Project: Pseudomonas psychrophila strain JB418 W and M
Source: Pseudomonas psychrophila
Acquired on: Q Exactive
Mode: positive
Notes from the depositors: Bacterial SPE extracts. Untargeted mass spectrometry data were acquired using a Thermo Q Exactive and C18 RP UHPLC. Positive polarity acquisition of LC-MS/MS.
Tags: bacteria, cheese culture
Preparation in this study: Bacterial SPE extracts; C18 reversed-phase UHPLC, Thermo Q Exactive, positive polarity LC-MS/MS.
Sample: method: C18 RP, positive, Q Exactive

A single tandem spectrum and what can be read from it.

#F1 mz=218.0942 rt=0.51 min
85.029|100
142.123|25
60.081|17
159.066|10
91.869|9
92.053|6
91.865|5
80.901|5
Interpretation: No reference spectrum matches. Formula candidates: C9H17NO3P+ 0.54. If right, neutral C9H16NO3P, [M+H]+. Low-mass fragments fit 142.123 C8H16NO+, 85.029 C4H5O2+, 60.081 C3H10N+.
